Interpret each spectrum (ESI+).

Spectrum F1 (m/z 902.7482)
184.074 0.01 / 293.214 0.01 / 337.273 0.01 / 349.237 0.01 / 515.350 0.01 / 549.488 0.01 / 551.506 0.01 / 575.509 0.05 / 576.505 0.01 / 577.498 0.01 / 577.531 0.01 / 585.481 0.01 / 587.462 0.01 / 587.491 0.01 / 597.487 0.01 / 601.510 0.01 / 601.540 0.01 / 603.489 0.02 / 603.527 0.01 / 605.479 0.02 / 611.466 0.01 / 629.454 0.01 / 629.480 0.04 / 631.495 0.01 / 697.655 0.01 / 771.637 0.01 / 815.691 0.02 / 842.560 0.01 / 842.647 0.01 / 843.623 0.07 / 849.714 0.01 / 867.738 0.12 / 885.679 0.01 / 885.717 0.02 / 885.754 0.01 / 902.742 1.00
The ion is C55H100NO8+. This scan alone may not settle the call. tR 9.1 min.

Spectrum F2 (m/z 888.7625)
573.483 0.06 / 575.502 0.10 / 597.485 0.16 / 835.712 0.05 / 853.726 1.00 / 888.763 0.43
Ion C55H102NO7+, likely [M+NH4]+ of C55H98O7; structure open. Likely class: Glycerolipids. tR 9.1 min.
Assigned peaks: m/z 888.763 C55H102NO7+ precursor; m/z 853.726 C55H97O6+; m/z 575.502 C37H67O4+

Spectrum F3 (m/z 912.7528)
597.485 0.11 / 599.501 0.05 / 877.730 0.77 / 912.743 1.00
Best ion formula, uncertain: C57H100NO7+. The selected precursor is its M+2 isotope peak. tR 8.8 min.

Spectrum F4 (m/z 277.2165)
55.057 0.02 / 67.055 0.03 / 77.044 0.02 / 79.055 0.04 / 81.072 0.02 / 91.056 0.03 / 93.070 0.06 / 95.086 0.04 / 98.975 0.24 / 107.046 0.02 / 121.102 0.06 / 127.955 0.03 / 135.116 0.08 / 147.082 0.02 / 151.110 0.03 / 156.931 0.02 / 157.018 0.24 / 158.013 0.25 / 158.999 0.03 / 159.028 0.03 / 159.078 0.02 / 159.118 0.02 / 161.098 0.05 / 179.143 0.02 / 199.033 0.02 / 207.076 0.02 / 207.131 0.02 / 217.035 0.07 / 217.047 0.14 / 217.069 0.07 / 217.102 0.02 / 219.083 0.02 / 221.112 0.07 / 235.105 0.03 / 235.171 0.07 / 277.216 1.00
Best ion formula, uncertain: C18H29O2+. This scan alone may not settle the call. tR 9.4 min.

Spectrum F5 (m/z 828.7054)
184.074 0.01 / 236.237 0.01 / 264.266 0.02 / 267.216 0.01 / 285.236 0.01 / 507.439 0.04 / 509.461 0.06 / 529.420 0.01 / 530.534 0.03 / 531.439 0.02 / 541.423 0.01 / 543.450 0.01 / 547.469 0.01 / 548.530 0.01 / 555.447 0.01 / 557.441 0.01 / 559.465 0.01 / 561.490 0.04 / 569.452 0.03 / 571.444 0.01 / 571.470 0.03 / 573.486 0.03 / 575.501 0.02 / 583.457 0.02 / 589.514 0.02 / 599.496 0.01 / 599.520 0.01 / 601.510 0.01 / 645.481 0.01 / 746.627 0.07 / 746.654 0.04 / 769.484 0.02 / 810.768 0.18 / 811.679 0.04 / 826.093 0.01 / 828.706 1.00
Best ion formula, uncertain: C52H94NO6+. tR 9.7 min.
Assigned peaks: m/z 828.706 C52H94NO6+ precursor; m/z 811.679 C52H91O6+; m/z 746.654 C51H86O3+•; m/z 746.627 C46H84NO6+; m/z 583.457 C37H61NO4+•; m/z 575.501 C37H67O4+; m/z 573.486 C37H65O4+; m/z 571.470 C37H63O4+; m/z 561.490 C36H65O4+; m/z 541.423 C35H57O4+; m/z 531.439 C34H59O4+; m/z 509.461 C35H59NO+•; m/z 507.439 C32H59O4+; m/z 236.237 C16H30N+

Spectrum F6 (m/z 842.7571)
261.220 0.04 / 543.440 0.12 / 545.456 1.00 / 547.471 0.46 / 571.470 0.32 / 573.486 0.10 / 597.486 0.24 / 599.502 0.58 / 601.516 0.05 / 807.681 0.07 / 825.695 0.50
Best ion formula, uncertain: C54H100NO5+. This ion alone may not settle the call. tR 9.7 min.
Assigned peaks: m/z 601.516 C39H69O4+; m/z 599.502 C39H67O4+; m/z 573.486 C37H65O4+; m/z 571.470 C37H63O4+; m/z 547.471 C35H63O4+; m/z 545.456 C35H61O4+; m/z 543.440 C35H59O4+

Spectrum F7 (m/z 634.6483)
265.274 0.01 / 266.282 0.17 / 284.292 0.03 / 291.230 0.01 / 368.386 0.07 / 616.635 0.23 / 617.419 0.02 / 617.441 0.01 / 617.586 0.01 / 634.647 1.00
Best ion formula, uncertain: C42H84NO2+. This scan alone may not settle the call. tR 9.0 min.

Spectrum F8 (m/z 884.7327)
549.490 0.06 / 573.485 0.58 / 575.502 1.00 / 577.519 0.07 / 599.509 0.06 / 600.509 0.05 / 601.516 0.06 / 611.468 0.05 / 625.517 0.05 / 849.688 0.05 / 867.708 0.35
Best ion formula, uncertain: C55H98NO7+. tR 9.6 min.
Assigned peaks: m/z 867.708 C55H95O7+; m/z 625.517 C41H69O4+; m/z 611.468 C39H63O5+; m/z 601.516 C39H69O4+; m/z 577.519 C37H69O4+; m/z 575.502 C37H67O4+; m/z 573.485 C37H65O4+

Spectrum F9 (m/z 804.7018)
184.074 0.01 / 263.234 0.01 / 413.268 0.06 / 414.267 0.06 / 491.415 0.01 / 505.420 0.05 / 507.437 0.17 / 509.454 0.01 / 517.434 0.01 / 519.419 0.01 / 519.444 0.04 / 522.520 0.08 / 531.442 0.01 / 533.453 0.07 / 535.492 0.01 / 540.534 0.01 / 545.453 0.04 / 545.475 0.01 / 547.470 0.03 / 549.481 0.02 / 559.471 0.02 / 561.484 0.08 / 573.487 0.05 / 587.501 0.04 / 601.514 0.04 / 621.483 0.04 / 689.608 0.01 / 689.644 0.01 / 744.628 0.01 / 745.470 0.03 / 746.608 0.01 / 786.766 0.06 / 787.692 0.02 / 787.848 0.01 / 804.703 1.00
Best ion formula, uncertain: C50H94NO6+. This scan alone may not settle the call. tR 9.7 min.

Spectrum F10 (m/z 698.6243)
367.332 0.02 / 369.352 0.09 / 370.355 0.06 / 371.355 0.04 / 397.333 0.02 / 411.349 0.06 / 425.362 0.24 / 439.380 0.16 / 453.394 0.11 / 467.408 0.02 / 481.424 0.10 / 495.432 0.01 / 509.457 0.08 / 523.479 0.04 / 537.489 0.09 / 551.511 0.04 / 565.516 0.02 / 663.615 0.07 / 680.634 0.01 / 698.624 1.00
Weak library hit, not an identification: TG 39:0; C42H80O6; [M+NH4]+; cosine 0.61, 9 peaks. No confident formula. tR 9.3 min.

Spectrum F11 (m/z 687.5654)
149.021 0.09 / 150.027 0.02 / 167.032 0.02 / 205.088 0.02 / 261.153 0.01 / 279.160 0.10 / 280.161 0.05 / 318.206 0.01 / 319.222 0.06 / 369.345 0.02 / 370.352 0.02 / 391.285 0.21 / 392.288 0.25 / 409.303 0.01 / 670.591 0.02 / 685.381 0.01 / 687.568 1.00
The ion is C45H76NaO3+. This ion alone may not settle the call. tR 9.6 min.

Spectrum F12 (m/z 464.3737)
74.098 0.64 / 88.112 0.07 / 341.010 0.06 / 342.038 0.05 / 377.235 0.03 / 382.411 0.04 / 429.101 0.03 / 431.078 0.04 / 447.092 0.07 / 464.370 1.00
Best ion formula, uncertain: C28H50NO4+. This scan alone may not settle the call. tR 9.6 min.

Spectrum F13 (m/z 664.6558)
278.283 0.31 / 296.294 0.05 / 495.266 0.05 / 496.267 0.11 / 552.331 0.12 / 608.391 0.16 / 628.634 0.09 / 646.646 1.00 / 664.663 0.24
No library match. Formula candidates: C43H86NO3+ 0.82. If right, neutral C43H85NO3, [M+H]+. If C43H86NO3+: fragments: 646.646 C43H84NO2+, 296.294 C19H38NO+, 278.283 C19H36N+. Neutral losses: H2O to 646.646. tR 9.0 min.

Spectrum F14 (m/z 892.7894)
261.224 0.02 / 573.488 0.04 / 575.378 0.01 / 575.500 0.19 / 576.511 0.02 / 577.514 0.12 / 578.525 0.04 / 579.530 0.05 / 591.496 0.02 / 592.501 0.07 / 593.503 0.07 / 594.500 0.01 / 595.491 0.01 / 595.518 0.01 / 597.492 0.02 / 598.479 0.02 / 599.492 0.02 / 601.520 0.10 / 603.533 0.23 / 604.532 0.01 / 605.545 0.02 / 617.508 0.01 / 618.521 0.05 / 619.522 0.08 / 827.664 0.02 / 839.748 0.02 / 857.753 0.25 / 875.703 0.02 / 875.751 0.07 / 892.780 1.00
Best ion formula, uncertain: C55H104NO7+. The selected precursor is its M+2 isotope peak. tR 9.5 min.

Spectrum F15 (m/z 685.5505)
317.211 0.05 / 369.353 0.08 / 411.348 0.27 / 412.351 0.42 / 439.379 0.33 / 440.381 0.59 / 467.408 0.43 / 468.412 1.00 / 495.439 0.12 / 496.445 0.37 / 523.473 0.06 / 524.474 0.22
Best ion formula, uncertain: C45H74NaO3+. This ion alone may not settle the call. Much of the strong signal is not assigned to this ion. tR 9.1 min.

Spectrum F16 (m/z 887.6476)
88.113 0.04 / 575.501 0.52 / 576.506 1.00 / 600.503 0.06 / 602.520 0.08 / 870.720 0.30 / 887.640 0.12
Best ion formula, uncertain: C55H92KO6+. This ion alone may not settle the call. tR 9.7 min.
Assigned peaks: m/z 576.506 C39H69K+•; m/z 575.501 C37H67O4+

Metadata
Method: QTOF positive mode
Run type: pooled QC
Dataset: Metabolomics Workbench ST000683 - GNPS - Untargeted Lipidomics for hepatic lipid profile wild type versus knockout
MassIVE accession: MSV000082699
